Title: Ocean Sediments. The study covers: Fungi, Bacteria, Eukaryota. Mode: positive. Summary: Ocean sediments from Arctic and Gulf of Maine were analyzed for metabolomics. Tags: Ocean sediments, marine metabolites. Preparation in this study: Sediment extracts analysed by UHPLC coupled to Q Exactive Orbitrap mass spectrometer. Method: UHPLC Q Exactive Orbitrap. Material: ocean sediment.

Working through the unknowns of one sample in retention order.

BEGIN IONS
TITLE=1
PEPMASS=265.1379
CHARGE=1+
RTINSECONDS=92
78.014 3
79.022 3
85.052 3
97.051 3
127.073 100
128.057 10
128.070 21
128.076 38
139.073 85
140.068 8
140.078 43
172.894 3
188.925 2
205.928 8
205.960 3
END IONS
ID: Tentatively Nc1nc(N)nc(NCNc2nc(N)nc(N)n2)n1 (C7H12N12, [M+H]+).
Candidates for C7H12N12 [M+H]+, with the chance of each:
- Nc1nc(N)nc(NCNc2nc(N)nc(N)n2)n1: 0.64
- other: 0.36

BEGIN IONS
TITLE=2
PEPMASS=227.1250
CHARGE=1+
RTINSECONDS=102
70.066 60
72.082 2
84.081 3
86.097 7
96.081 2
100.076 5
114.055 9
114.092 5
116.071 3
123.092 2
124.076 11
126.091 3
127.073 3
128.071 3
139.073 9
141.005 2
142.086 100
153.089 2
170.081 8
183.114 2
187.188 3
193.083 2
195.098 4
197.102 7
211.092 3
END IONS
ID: No confident formula. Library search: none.

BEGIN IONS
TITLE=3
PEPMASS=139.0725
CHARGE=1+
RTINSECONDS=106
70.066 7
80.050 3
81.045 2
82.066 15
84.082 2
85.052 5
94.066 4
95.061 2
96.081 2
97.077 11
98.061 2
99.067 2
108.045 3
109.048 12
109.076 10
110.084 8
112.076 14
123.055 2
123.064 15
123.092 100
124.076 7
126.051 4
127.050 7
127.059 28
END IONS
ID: Best ion formula, uncertain: C4H7N6+. Possibly formed in the source. Much of the strong signal is not assigned to this ion.

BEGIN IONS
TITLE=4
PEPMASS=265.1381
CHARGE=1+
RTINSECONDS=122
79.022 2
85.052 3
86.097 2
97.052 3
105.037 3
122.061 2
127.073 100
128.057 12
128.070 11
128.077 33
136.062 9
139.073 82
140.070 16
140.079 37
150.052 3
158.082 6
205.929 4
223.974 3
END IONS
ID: [M+H]+ of C7H12N12; a weak lead is Nc1nc(N)nc(NCNc2nc(N)nc(N)n2)n1 or something close to it.
Candidates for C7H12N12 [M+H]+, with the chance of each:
- Nc1nc(N)nc(NCNc2nc(N)nc(N)n2)n1: 0.36
- other: 0.64

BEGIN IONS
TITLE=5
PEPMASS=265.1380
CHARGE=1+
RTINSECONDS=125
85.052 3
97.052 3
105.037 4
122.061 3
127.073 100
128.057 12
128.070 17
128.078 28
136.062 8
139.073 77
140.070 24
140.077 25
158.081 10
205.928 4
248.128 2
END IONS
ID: Tentatively Nc1nc(N)nc(NCNc2nc(N)nc(N)n2)n1 (C7H12N12, [M+H]+).
Candidates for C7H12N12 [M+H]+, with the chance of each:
- Nc1nc(N)nc(NCNc2nc(N)nc(N)n2)n1: 0.62
- other: 0.38

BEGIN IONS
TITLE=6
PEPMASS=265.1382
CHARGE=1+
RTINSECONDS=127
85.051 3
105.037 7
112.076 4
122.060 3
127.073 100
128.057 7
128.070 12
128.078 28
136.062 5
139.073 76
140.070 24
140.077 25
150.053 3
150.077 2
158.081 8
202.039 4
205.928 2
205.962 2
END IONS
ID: [M+H]+ of C7H12N12; a weak lead is Nc1nc(N)nc(NCNc2nc(N)nc(N)n2)n1 or something close to it.
Candidates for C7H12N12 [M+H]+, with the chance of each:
- Nc1nc(N)nc(NCNc2nc(N)nc(N)n2)n1: 0.36
- other: 0.64

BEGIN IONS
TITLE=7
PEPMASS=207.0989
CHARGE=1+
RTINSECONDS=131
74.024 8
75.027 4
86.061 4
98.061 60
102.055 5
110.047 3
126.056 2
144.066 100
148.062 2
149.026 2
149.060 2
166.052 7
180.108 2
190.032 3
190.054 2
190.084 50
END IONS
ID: Small ions: 144.066 C6H10NO3+, 98.061 C5H8NO+. No confident formula. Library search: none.

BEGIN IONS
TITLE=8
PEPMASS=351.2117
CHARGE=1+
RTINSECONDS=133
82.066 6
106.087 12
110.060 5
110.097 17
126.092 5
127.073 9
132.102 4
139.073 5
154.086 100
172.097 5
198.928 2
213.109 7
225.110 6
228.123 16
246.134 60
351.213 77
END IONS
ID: Small ions: 154.086 C8H12NO2+, 110.097 C7H12N+, 106.087 C4H12NO2+. Formula candidates: C15H31N2O7+, score 0.08. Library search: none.

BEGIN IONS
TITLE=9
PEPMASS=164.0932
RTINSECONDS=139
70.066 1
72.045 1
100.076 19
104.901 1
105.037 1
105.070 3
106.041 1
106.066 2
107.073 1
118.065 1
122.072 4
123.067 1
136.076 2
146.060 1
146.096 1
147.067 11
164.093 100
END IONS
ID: Neutral losses: NH3 to 147.067. Peaks explained: 147.067 C7H7N4+, 123.067 C5H7N4+, 122.072 C6H8N3+, 106.041 C5H4N3+. C7H10N5+; most likely C7H9N5 as [M+H]+. No structure assigned.

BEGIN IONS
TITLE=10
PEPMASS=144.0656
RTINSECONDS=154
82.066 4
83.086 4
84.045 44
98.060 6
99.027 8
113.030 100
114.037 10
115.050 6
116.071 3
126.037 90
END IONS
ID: Neutral losses: C2H4O2 to 84.045. Main product ions: 98.060 C5H8NO+, 84.045 C4H6NO+, 82.066 C5H8N+. Best ion formula, uncertain: C6H10NO3+.

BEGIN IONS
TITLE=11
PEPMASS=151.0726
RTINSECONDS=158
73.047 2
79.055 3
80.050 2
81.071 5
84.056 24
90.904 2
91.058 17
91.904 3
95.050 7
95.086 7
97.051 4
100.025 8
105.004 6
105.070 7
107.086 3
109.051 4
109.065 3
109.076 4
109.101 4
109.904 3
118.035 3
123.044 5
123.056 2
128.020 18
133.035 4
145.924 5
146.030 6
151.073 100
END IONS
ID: Small ions: 109.076 C6H9N2+, 109.065 C7H9O+, 109.051 C4H5N4+, 97.051 C3H5N4+, 95.086 C7H11+, 95.050 C6H7O+, 84.056 C3H6N3+, 81.071 C6H9+. No confident formula. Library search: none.

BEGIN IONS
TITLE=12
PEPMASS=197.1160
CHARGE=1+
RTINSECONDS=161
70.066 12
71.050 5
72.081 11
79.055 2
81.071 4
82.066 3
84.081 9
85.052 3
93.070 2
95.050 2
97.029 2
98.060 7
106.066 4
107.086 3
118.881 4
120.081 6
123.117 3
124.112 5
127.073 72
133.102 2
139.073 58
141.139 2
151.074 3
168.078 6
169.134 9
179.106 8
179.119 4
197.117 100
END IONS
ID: Neutral losses: H2O to 179.106. Small ions: 124.112 C8H14N+, 120.081 C8H10N+, 72.081 C4H10N+, 71.050 C4H7O+. No confident formula. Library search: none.

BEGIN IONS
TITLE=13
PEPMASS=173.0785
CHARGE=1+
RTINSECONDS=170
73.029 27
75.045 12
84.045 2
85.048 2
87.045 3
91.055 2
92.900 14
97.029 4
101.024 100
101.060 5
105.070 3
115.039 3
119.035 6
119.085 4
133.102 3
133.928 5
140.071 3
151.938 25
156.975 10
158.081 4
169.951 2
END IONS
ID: Best ion formula, uncertain: C6H14NaO4+. Another ion of the same compound would help confirm this.

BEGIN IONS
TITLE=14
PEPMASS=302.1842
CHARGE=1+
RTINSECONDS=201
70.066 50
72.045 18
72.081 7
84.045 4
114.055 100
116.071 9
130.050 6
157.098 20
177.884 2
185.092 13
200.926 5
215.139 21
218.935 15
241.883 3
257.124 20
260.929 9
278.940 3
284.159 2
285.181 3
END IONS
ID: Small ions: 157.098 C7H13N2O2+, 116.071 C5H10NO2+, 114.055 C5H8NO2+, 72.081 C4H10N+, 72.045 C3H6NO+. No confident formula. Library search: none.

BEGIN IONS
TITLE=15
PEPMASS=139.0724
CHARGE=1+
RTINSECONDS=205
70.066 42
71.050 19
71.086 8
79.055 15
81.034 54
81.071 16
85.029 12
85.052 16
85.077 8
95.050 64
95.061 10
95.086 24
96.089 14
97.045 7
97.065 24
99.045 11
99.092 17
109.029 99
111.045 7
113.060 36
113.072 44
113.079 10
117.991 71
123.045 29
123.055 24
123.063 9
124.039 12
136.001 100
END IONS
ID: Small ions: 97.065 C6H9O+, 71.086 C5H11+, 71.050 C4H7O+. No confident formula. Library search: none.

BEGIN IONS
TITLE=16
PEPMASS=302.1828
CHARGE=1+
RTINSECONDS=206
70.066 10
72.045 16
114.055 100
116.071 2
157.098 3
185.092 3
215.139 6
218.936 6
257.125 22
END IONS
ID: Neutral losses: C2H7N to 257.125. Small ions: 114.055 C5H8NO2+, 70.066 C4H8N+. No confident formula. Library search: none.

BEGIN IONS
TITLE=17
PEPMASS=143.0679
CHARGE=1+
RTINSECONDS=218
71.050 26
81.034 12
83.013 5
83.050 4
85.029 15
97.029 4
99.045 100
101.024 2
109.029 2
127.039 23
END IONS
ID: Small ions: 99.045 C5H7O2+, 85.029 C4H5O2+, 83.013 C4H3O2+, 71.050 C4H7O+. Formula candidates: C5H12NaO3+, score 0.18. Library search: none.

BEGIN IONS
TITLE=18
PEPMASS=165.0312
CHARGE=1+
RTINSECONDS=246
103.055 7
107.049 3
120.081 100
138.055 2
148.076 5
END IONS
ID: No confident formula. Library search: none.

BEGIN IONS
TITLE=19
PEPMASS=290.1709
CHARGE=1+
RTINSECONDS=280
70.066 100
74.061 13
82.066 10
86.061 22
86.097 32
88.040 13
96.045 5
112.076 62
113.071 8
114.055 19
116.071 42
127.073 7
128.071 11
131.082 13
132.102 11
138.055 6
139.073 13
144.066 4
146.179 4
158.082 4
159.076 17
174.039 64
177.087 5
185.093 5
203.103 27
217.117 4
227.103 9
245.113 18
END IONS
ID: Neutral losses: C2H7N to 245.113. Best ion formula, uncertain: C12H24N3O5+. This spectrum alone may not be enough to confirm it.
